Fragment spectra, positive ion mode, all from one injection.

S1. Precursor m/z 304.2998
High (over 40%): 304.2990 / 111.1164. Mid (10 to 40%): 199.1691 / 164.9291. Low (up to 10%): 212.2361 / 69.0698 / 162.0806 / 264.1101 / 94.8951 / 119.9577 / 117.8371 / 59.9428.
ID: Not annotated.

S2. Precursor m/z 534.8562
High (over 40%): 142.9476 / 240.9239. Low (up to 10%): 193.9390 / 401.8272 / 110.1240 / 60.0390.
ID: Likely salt cluster ion: C4H4O12F6P2Na5+. Confidence 0.58.

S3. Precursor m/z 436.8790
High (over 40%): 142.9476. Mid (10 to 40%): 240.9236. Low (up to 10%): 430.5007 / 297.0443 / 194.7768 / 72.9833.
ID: Reads as inorganic or metal-containing ion. Confidence 0.65.

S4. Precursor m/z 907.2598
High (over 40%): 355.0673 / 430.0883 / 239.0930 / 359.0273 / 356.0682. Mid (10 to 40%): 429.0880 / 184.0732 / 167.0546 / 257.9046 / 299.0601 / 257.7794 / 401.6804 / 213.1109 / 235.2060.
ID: Reads as siloxane background ion. Confidence 0.95.

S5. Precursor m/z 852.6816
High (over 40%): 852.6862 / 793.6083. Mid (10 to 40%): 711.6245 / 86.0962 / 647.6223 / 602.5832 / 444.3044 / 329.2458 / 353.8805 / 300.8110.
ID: Neutral losses: C3H9N to 793.6083.

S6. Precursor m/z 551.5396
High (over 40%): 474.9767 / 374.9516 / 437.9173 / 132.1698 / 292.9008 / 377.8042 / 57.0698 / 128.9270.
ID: Reads as inorganic or metal-containing ion. Confidence 0.65.

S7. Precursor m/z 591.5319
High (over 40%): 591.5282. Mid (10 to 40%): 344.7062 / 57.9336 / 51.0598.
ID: Ion formula C36H72NaO4+; adduct and structure open. Another ion of the same compound would help confirm this.

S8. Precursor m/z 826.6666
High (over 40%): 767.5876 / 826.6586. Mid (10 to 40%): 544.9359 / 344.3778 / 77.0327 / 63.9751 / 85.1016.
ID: Likely the lipid PC O-38:0 (C46H94NO7P, [M+Na]+). Another ion of the same compound would help confirm this. Confidence 0.83.
Annotated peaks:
  826.6586 precursor
  767.5876 C43H85NaO7P+ loss of C3H9N
  85.1016 C6H13+

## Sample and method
Sample origin: Homo sapiens
Instrument: Thermo Q Exactive Orbitrap
Strain: CWR22res
Material: prostate cancer cells
Genotype: THEM6 overexpression
Extract: butanol-methanol 1:1
Sample: condition: CWR22res_T6_OE; chromatography: Reversed phase; Acquity CSH C18 (100 x 2.1mm, 1.7um)
Title: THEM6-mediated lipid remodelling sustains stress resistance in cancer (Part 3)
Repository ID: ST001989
